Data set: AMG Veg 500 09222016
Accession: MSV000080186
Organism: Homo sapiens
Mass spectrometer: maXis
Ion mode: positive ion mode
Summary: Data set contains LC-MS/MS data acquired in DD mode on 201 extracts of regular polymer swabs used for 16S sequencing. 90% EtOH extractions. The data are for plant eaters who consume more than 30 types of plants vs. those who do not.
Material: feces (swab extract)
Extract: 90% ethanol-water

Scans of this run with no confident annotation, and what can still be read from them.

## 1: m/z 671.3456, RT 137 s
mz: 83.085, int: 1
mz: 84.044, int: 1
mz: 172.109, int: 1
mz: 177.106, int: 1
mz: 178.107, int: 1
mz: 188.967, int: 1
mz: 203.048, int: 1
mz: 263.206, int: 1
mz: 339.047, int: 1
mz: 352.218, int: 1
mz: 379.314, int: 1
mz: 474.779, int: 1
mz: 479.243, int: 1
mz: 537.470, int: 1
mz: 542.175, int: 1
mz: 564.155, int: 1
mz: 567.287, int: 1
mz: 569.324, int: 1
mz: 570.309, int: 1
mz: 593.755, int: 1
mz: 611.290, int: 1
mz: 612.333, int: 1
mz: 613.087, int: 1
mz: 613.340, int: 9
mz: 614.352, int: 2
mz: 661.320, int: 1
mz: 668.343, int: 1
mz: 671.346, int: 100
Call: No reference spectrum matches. No formula scored well. Fragments with one fitting formula: 84.044 C4H6NO+, 83.085 C6H11+.

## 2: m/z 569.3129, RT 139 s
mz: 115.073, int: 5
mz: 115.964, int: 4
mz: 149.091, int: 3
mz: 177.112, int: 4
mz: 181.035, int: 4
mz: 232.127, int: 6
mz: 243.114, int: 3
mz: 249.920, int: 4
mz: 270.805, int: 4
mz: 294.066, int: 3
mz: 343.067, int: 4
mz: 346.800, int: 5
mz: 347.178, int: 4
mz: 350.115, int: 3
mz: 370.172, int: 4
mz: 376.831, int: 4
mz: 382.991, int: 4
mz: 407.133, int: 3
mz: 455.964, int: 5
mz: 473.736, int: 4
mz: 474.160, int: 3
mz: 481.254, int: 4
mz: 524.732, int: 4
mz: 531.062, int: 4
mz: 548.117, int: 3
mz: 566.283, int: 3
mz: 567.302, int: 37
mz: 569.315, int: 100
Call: Ion formula C24H50NaO13+; adduct and structure open. Another ion of the same compound would help confirm this.

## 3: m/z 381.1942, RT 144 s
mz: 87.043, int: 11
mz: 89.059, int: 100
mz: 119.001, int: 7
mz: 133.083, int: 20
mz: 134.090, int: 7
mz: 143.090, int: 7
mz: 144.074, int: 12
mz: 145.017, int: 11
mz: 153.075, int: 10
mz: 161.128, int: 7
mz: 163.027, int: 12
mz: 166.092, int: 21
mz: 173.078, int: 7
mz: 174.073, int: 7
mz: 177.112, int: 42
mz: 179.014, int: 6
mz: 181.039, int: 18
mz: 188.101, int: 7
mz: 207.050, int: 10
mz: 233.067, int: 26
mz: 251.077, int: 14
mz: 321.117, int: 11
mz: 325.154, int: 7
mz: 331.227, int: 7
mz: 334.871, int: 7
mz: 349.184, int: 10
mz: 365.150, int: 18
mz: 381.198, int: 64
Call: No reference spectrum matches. No formula scored well. Fragments with one fitting formula: 89.059 C4H9O2+, 87.043 C4H7O2+.

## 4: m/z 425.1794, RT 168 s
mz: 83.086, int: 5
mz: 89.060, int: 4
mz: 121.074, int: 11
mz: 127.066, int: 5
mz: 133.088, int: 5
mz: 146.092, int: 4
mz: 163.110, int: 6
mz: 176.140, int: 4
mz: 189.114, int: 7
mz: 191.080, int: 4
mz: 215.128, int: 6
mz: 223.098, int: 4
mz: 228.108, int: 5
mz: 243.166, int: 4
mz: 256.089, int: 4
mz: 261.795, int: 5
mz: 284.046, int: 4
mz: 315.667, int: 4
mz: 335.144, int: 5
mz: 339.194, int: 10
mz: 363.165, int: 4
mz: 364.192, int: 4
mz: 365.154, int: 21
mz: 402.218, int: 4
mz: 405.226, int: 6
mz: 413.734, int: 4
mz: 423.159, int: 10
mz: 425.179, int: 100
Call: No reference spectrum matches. No formula scored well. Fragments with one fitting formula: 89.060 C4H9O2+, 83.086 C6H11+.

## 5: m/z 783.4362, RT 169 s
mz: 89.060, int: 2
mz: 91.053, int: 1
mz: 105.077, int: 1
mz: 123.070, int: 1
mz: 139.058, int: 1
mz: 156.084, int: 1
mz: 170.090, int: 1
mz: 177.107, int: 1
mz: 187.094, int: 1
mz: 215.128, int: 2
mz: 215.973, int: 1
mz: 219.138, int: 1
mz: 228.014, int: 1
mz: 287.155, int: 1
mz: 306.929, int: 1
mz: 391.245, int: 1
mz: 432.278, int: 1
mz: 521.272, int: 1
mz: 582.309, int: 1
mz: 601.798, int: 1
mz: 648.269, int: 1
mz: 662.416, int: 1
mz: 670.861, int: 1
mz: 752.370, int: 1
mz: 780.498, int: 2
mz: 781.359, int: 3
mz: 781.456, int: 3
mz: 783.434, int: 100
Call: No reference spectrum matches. No formula scored well. Fragments with one fitting formula: 89.060 C4H9O2+.

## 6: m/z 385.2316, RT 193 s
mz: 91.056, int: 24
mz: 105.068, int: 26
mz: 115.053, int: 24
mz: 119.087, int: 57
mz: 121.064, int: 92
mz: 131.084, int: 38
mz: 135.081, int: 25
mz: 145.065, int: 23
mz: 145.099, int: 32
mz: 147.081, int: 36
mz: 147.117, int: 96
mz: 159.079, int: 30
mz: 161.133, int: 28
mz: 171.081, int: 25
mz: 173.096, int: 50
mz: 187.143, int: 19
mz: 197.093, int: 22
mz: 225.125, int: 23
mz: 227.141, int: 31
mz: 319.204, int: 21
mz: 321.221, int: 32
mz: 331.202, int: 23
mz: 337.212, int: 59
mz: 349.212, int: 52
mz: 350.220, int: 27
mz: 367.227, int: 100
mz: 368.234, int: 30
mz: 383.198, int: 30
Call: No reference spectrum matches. No formula scored well. Fragments with one fitting formula: 147.117 C11H15+, 135.081 C9H11O+, 115.053 C9H7+.

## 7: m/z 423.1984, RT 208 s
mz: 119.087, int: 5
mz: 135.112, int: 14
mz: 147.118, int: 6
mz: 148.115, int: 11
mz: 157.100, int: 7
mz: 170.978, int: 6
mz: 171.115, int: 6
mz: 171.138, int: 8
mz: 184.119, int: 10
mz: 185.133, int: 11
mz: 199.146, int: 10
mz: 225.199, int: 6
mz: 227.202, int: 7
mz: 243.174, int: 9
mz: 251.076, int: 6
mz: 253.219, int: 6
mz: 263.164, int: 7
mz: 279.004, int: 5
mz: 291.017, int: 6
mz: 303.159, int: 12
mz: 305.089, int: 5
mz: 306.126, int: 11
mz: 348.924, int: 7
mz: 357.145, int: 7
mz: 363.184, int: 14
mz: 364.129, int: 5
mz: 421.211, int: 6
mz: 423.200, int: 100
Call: Best ion formula, uncertain: C20H32NaO8+.

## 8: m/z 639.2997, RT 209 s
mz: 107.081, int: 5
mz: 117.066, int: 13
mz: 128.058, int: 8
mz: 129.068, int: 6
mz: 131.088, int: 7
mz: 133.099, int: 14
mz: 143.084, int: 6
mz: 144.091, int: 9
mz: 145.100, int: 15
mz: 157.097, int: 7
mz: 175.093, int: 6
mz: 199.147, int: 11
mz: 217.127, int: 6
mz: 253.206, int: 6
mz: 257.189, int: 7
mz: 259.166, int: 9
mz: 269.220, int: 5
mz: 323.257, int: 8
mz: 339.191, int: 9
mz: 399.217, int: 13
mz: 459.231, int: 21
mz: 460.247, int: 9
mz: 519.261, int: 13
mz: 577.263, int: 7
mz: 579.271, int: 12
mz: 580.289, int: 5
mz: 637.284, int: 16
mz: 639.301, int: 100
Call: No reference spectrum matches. No formula scored well. Fragments with one fitting formula: 107.081 C3H11N2O2+.

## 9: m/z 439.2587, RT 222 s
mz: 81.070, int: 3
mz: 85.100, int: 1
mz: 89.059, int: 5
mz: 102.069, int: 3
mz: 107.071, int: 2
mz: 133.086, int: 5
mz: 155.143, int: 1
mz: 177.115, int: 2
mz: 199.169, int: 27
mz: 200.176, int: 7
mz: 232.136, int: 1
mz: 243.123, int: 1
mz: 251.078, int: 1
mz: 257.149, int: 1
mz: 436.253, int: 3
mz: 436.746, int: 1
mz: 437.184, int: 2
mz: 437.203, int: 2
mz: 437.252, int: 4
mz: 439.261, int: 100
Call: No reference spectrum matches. No formula scored well. Fragments with one fitting formula: 155.143 C10H19O+, 133.086 C6H13O3+, 89.059 C4H9O2+, 81.070 C6H9+.

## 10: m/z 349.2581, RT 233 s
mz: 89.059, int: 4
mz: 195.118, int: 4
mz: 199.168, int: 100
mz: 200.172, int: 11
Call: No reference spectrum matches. Ranked ion formulas (unconfirmed): C18H37O6+ (36% of fragment height).

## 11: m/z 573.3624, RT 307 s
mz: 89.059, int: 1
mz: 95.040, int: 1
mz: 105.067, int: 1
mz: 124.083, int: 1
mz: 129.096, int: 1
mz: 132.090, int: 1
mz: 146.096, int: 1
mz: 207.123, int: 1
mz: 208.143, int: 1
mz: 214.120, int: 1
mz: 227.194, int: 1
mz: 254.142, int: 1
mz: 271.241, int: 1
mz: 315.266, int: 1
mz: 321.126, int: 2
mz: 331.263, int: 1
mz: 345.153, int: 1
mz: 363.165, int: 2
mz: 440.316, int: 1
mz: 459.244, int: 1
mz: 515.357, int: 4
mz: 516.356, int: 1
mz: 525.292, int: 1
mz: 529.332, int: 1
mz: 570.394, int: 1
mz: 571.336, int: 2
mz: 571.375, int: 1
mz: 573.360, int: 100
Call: Best ion formula, uncertain: C28H54NaO10+. This scan alone may not settle the call.

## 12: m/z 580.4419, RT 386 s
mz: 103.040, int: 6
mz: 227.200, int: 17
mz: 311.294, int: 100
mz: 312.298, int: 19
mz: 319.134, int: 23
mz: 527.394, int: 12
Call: [M+NH4]+ of C30H58O9; a weak lead is CCCCCCCCCCCCCCCCCC(=O)OCCOCCOCCOCCOCCOCC(=O)O or something close to it.
Assigned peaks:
- m/z 227.200 C14H27O2+
- m/z 311.294 C20H39O2+
- m/z 527.394 C30H55O7+ (2 H2O + NH3 lost)
Possible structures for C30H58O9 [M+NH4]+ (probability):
- CCCCCCCCCCCCCCCCCC(=O)OCCOCCOCCOCCOCCOCC(=O)O (67%)
- not listed (33%)

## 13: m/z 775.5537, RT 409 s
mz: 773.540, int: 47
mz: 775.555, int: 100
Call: Ion C40H80NaO12+, likely [M+Na]+ of C40H80O12; structure open.

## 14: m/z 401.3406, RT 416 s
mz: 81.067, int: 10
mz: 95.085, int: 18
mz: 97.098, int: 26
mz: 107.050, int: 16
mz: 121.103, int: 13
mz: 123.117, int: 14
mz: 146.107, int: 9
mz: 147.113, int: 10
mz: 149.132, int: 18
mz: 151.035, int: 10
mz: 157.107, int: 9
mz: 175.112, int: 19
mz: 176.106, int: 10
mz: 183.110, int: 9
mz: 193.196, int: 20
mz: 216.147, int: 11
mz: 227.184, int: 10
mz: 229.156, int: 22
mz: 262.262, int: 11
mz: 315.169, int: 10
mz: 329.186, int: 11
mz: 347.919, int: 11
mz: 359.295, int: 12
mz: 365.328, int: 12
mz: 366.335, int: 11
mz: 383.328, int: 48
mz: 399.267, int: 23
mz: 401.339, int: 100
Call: Best ion formula, uncertain: C27H45O2+.

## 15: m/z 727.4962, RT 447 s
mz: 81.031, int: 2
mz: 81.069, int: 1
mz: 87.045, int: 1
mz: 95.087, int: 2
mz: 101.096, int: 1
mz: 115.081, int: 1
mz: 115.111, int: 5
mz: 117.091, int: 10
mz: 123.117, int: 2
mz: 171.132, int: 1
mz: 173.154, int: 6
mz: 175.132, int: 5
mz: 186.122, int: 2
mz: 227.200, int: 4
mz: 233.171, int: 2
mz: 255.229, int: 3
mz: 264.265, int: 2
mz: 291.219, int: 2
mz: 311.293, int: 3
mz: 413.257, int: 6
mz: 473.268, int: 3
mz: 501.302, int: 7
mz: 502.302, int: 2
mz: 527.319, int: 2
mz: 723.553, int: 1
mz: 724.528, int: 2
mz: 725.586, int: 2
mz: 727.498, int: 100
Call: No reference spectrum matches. No formula scored well. Fragments with one fitting formula: 173.154 C10H21O2+, 123.117 C9H15+, 101.096 C6H13O+, 81.069 C6H9+.

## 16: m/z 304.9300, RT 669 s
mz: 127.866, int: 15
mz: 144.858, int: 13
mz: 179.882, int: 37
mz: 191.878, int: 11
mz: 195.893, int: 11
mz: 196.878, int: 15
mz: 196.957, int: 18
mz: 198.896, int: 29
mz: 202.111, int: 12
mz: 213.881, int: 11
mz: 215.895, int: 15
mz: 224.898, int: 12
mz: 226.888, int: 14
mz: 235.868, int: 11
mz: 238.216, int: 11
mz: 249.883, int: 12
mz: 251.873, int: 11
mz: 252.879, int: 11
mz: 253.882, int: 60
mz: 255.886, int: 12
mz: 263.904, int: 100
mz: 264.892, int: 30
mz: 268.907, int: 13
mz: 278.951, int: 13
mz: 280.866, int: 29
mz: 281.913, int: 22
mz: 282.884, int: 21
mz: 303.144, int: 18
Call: Reads as inorganic or metal-containing ion.

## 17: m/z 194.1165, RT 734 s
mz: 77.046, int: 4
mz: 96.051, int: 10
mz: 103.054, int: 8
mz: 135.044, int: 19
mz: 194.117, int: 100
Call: Ion formula C11H16NO2+; adduct and structure open. This scan alone may not settle the call.
Assigned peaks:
- m/z 103.054 C8H7+ (C3H9NO2 lost)
- m/z 135.044 C8H7O2+ (C3H9N lost)
- m/z 194.117 precursor
